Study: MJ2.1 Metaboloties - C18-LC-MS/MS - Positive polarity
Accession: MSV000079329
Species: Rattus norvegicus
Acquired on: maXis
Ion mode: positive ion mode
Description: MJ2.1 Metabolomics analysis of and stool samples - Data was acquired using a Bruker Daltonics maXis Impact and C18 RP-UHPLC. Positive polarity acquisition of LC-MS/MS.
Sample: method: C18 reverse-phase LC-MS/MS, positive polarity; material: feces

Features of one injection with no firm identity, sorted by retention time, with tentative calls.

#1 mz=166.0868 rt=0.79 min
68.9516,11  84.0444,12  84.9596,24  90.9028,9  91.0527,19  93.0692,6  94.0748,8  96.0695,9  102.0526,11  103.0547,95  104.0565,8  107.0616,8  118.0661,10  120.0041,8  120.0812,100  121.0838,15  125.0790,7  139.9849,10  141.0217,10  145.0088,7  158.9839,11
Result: Ion C9H12NO2+, likely [M+H]+ of C9H11NO2; structure open. This scan alone may not settle the call.
Fragment ions: 120.0812 C8H10N+ (loss of CH2O2) | 118.0661 C8H8N+ (loss of CH4O2) | 103.0547 C8H7+ (loss of CH5NO2) | 93.0692 C7H9+ (loss of C2H3NO2) | 84.0444 C4H6NO+ (loss of C5H6O)
Ranked candidates for C9H11NO2 [M+H]+: Phenylalanine, NC(Cc1ccccc1)C(=O)O: 0.19 | other: 0.81

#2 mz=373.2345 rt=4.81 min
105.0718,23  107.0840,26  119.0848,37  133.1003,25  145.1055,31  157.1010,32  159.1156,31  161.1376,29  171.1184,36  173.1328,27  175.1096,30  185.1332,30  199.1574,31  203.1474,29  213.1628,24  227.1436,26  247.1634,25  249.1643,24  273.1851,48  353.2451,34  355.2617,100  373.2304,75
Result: Fragments with one fitting formula: 173.1328 C13H17+, 157.1010 C12H13+, 119.0848 C9H11+. Formula: undetermined. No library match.

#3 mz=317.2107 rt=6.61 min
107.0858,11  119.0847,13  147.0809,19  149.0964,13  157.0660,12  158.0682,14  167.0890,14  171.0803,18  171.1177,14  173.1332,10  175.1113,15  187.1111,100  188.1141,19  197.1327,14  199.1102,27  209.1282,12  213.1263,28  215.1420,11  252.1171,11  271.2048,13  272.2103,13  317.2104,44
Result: Ion C20H29O3+, likely [M+H]+ of C20H28O3; structure open.
Fragment ions: 317.2104 C20H29O3+ (precursor) | 271.2048 C19H27O+ (loss of CH2O2) | 215.1420 C15H19O+ (loss of C5H10O2) | 197.1327 C15H17+ (loss of C5H12O3) | 187.1111 C13H15O+ (loss of C7H14O2) | 175.1113 C12H15O+ (loss of C8H14O2) | 173.1332 C13H17+ (loss of C7H12O3) | 171.1177 C13H15+ (loss of C7H14O3) | 171.0803 C12H11O+ (loss of C8H18O2) | 149.0964 C10H13O+ (loss of C10H16O2) | 147.0809 C10H11O+ (loss of C10H18O2) | 119.0847 C9H11+ (loss of C11H18O3) | 107.0858 C8H11+

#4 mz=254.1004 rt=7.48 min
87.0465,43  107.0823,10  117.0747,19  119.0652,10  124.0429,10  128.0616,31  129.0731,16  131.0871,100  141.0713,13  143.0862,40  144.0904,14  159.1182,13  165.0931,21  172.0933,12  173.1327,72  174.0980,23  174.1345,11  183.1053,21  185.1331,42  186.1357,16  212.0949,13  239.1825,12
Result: Fragments with one fitting formula: 143.0862 C11H11+. Formula: undetermined. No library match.
